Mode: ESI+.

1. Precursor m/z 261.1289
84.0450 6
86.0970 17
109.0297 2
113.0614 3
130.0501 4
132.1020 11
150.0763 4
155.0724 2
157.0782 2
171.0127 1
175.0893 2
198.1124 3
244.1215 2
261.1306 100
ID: Fragments with one fitting formula: 130.0501 C5H8NO3+, 86.0970 C5H12N+, 84.0450 C4H6NO+. No confident formula. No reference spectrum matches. tR 1.1 min.

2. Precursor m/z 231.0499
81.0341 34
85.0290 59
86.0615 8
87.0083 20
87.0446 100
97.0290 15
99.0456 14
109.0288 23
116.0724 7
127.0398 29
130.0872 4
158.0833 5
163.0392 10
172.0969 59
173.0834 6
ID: Assigned ions: 127.0398 C6H7O3+, 87.0446 C4H7O2+, 85.0290 C4H5O2+, 81.0341 C5H5O+. Best ion formula, uncertain: C9H11O7+. Estimated probability 0.66. tR 1.1 min.

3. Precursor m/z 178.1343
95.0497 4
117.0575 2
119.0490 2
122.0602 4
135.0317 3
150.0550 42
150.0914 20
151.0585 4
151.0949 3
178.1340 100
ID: No confident formula. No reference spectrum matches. tR 1.1 min.

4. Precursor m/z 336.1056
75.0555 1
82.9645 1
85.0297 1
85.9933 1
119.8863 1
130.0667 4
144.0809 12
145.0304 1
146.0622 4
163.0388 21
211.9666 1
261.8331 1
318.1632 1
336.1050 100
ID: Likely formula C14H19NO7 ([M+Na]+, ion C14H19NNaO7+). Another ion of the same compound would help confirm this. Estimated probability 0.85. tR 1.1 min.

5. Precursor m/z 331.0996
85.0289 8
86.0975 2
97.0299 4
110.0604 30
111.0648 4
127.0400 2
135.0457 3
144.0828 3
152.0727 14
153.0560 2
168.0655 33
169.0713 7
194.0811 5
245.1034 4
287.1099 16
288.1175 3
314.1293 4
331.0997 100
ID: Neutral losses: CO2 to 287.1099. Ion formula C12H20NaO9+; adduct and structure open. A better scan would help confirm this. tR 1.2 min.

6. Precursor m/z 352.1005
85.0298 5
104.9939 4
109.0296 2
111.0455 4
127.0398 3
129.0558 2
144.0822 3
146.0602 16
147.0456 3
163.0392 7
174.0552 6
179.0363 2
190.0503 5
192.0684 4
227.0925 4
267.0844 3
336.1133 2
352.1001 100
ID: Likely formula C14H19NO8 ([M+Na]+, ion C14H19NNaO8+). A better scan would help confirm this. Estimated probability 0.86. tR 1.2 min.
Chance of each structure for C14H19NO8 [M+Na]+: 0.10 Lithospermoside, N#CC=C1C=CC(O)C(O)C1OC1OC(CO)C(O)C(O)C1O | 0.90 not listed

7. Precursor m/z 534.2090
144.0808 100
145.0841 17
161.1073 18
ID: Fragments with one fitting formula: 161.1073 C10H13N2+, 144.0808 C10H10N+. No confident formula. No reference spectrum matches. tR 1.2 min.

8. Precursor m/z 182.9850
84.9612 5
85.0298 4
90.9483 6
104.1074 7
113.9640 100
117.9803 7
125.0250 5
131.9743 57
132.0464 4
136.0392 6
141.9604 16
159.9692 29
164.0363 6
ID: Reads as inorganic or metal-containing ion. Estimated probability 0.80. tR 1.3 min.

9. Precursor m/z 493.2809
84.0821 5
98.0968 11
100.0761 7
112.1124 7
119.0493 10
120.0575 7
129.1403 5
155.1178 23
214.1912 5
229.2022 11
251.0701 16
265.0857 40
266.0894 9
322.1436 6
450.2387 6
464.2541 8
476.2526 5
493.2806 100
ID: Fragments: 265.0857 C17H13O3+, 251.0701 C16H11O3+, 229.2022 C11H25N4O+, 155.1178 C8H15N2O+, 119.0493 C8H7O+, 98.0968 C6H12N+. Tentatively O=C1C2c3cc(ccc3OC2c2ccc(O)cc2)C2CC(O)=NCCCN1CCCCNCCCN2 or a related isomer (C28H36N4O4, [M+H]+). Class: 2-arylbenzofuran flavonoids. Estimated probability 0.52. tR 1.4 min.
Chance of each structure for C28H36N4O4 [M+H]+: 0.35 O=C1C2c3cc(ccc3OC2c2ccc(O)cc2)C2CC(O)=NCCCN1CCCCNCCCN2 | 0.12 O=C1CC2NCCCNCCCCN(CCCN1)C(=O)C=Cc1ccc(O)c(c1)Oc1ccc2cc1 | 0.11 O=C1CC2NCCCNCCCCN(CCCN1)C(=O)C1c3c(cccc32)OC1c1ccc(O)cc1 | 0.06 O=C1CC2NCCCCNCCCN(CCCN1)C(=O)C1c3cc2ccc3OC1c1ccc(O)cc1 | 0.36 not listed

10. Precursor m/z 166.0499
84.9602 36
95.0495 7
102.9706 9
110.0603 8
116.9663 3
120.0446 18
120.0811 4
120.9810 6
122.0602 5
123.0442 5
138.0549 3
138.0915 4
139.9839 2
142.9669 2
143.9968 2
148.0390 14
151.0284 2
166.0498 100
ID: Neutral losses: H2O to 148.0390, HNCO to 123.0442, CO2 to 122.0602, CH2O2 to 120.0446. Fragments: 148.0390 C8H6NO2+, 120.0446 C7H6NO+. Best ion formula, uncertain: C8H8NO3+. May be an in-source fragment. tR 1.4 min.

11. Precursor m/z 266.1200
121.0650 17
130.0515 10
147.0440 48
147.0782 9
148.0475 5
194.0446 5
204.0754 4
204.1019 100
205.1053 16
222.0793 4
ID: Peaks explained: 204.1019 C12H14NO2+, 147.0440 C9H7O2+, 121.0650 C8H9O+. Likely formula C14H20NO2S ([M]+, ion C14H20NO2S+). Estimated probability 0.84. tR 1.4 min.
Chance of each structure for C14H20NO2S [M]+: 0.24 C[S+](C)CCCNC(=O)C=Cc1ccc(O)cc1 (in silico) | 0.76 not listed

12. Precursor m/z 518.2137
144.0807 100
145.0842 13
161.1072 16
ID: Fragments with one fitting formula: 161.1072 C10H13N2+, 144.0807 C10H10N+. No confident formula. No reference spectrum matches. tR 1.5 min.

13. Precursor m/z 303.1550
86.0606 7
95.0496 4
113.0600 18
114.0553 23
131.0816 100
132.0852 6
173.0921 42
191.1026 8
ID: Main product ions: 191.1026 C7H15N2O4+, 173.0921 C7H13N2O3+, 131.0816 C5H11N2O2+, 114.0553 C5H8NO2+, 113.0600 C6H9O2+, 86.0606 C4H8NO+. Tentatively CC(=O)NC(CCCN(O)C(=O)C=C(C)CCO)C(=O)O (C13H22N2O6, [M+H]+). Estimated probability 0.58. tR 1.5 min.
Chance of each structure for C13H22N2O6 [M+H]+: 0.58 CC(=O)NC(CCCN(O)C(=O)C=C(C)CCO)C(=O)O | 0.42 not listed

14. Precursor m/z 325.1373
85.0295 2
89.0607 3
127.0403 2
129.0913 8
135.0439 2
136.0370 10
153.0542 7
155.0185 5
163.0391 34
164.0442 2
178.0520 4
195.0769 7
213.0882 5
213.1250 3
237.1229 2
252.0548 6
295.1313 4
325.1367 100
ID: Tentatively CC(=O)NC(CCCN(O)C(=O)C=C(C)CCO)C(=O)O (C13H22N2O6, [M+Na]+). Another ion of the same compound would help confirm this. Estimated probability 0.62. tR 1.6 min.

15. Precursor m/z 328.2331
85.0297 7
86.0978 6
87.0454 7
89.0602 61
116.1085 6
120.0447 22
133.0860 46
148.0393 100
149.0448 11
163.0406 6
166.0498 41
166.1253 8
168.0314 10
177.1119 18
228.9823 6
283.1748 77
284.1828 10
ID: Best ion formula, uncertain: C14H34NO7+. A better scan would help confirm this. Estimated probability 0.81. tR 1.6 min.

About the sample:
Organism: Zea mays
MS platform: Q-Exactive
Study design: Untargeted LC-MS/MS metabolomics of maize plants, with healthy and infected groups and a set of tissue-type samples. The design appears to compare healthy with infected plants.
Health: infected
Method: Q-Exactive LC-MS/MS
Data set: 3D-Maize I
